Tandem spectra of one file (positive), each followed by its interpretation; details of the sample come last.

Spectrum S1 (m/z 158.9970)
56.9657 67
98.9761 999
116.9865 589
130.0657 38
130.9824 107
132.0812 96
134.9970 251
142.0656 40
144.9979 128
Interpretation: Reads as inorganic or metal-containing ion. Estimated probability 0.80. RT = 1.2 min

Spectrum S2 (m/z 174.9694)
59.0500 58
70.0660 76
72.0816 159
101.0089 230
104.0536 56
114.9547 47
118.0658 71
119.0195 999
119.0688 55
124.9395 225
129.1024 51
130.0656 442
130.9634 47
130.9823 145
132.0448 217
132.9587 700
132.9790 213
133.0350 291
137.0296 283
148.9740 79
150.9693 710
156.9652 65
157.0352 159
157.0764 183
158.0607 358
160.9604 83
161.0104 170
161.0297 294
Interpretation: Reads as inorganic or metal-containing ion. A better scan would help confirm this. Estimated probability 0.78. RT = 1.1 min

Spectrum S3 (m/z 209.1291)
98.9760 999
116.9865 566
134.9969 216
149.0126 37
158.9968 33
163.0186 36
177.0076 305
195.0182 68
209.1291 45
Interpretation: Composition C11H17N2O2+; not identified further. This ion alone may not settle the call. Some main peaks are unassigned, so the spectrum may be mixed. RT = 1.2 min

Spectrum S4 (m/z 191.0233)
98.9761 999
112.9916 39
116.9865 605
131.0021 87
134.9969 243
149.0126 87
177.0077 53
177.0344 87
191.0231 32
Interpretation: Reads as calcium adduct ion (CaC5H11O5+). Estimated probability 0.88. RT = 1.2 min

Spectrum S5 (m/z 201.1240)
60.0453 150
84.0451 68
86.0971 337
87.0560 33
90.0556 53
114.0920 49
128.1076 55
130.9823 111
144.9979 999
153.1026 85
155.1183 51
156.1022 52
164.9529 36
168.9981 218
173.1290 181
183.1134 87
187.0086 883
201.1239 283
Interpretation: Tentative composition C9H17N2O3+. Possibly formed in the source. Some main peaks are unassigned, so the spectrum may be mixed. RT = 1.2 min

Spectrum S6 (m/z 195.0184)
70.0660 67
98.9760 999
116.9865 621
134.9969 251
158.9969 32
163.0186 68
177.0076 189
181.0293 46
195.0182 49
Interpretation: Reads as calcium adduct ion (CaC4H11O6+). Estimated probability 0.76. RT = 1.1 min

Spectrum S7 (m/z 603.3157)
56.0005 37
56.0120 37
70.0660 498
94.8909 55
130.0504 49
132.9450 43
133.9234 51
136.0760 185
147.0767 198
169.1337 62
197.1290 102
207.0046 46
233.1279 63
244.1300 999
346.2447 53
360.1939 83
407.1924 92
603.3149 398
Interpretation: [M+H]+ of C29H42N6O8; a weak lead is CC(C)C(N)C(=O)N1CCCC1C(=O)NC(Cc1ccc(O)cc1)C(=O)N1CCCC1C(=O)NC(CCC(N)=O)C(=O)O or something close to it. Class: Polypeptides. Estimated probability 0.53. RT = 1.1 min.
Fragment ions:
603.3149: C29H43N6O8+ precursor
360.1939: C19H26N3O4+
244.1300: C10H18N3O4+
197.1290: C10H17N2O2+
169.1337: C9H17N2O+
147.0767: C5H11N2O3+
136.0760: C8H10NO+
130.0504: C5H8NO3+
70.0660: C4H8N+
Possible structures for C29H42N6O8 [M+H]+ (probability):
CC(C)C(N)C(=O)N1CCCC1C(=O)NC(Cc1ccc(O)cc1)C(=O)N1CCCC1C(=O)NC(CCC(N)=O)C(=O)O (0.45)
not listed (0.55)

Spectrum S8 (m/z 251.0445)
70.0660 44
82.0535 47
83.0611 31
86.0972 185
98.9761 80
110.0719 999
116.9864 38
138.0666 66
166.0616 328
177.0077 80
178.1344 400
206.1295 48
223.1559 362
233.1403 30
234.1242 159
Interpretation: Low-mass fragments fit 110.0719 C5H8N3+, 86.0972 C5H12N+. Commonly read as 110.0719 (histidine immonium), 86.0972 (leucine or isoleucine immonium), though other structures fit. RT = 1.2 min

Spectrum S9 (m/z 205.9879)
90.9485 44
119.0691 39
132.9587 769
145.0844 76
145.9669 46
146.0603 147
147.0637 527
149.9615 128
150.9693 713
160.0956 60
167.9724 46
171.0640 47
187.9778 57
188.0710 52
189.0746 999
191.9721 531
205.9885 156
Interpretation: Reads as iron adduct ion (FeC5H10O5+). Estimated probability 0.94. RT = 1.0 min

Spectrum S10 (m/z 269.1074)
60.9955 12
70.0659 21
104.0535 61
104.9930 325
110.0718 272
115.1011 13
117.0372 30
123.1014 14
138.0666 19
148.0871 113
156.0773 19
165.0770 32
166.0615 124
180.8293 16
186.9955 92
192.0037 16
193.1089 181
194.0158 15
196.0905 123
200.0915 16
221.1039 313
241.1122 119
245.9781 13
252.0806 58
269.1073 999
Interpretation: Composition C11H17N4O2S+; not identified further. Class: Carboxylic acids and derivatives. Estimated probability 0.94. RT = 1.2 min.
Fragment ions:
269.1073: C11H17N4O2S+ precursor
252.0806: C11H14N3O2S+ (loss of NH3)
241.1122: C10H17N4OS+ (loss of CO)
221.1039: C10H13N4O2+ (loss of CH4S)
196.0905: C9H14N3S+ (loss of C2H3NO2)
193.1089: C9H13N4O+ (loss of C2H4OS)
166.0615: C7H8N3O2+
165.0770: C7H9N4O+
156.0773: C6H10N3O2+
148.0871: C8H10N3+
138.0666: C6H8N3O+
117.0372: C5H9OS+
110.0718: C5H8N3+
104.0535: C4H10NS+
70.0659: C4H8N+

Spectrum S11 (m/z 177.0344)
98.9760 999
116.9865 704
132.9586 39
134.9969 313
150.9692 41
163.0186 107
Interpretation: Reads as calcium adduct ion (CaC7H9N2O+). Estimated probability 0.73. RT = 1.0 min

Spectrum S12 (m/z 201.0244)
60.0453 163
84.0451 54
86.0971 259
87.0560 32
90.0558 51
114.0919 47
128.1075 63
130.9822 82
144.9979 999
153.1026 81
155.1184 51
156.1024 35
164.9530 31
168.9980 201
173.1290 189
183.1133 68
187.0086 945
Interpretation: Mass differences fit CH4O to 168.9980. RT = 1.1 min

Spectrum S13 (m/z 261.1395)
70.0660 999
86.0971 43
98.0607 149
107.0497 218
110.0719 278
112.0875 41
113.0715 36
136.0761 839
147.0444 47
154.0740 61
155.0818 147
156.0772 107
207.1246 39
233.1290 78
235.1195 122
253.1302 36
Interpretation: Tentative composition C18H17N2+. This spectrum alone may not be enough to confirm it. RT = 1.0 min

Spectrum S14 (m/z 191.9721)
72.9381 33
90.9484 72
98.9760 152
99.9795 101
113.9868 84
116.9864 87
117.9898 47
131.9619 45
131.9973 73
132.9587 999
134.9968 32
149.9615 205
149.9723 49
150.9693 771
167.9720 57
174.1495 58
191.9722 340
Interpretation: Reads as inorganic or metal-containing ion. Estimated probability 0.80. RT = 1.1 min

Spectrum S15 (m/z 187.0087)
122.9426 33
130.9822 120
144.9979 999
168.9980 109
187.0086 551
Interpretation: Reads as inorganic or metal-containing ion. A better scan would help confirm this. Estimated probability 0.78. RT = 1.1 min

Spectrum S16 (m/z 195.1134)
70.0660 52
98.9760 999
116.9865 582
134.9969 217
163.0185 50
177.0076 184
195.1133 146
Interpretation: Tentative composition C10H15N2O2+. Some main peaks are unassigned, so the spectrum may be mixed. RT = 1.1 min

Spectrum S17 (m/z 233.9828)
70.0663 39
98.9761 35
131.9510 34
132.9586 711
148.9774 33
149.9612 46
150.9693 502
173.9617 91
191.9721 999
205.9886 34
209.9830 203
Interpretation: Reads as inorganic or metal-containing ion. Estimated probability 0.80. RT = 1.1 min

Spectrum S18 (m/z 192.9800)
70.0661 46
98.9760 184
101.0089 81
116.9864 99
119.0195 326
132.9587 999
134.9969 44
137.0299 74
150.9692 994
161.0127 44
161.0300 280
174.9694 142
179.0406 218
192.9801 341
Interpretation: Reads as iron adduct ion (FeC4H9O5+). Estimated probability 0.91. RT = 1.2 min

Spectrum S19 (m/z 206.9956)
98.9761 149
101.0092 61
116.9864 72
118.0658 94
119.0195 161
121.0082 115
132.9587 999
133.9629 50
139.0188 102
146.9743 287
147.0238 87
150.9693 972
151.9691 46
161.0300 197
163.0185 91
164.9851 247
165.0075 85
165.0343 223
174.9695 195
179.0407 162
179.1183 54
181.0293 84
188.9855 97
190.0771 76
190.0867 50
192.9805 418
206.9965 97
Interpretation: Mass differences fit CH4O to 174.9695, C2H2O to 164.9851, C2H4O2 to 146.9743. RT = 1.1 min

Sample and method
Sample origin: Pseudomonas putida
Acquired on: Q Exactive
Study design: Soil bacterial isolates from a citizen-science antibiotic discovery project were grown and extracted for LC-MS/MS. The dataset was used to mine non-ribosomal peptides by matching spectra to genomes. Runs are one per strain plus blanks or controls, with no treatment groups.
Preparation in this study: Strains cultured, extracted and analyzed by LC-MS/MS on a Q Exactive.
Strain: 16YSM-E48
Data set: Tiny Earth JGI strains Batch 1
Tags: Tiny Earth, JGI, Antibiotic Discovery
MassIVE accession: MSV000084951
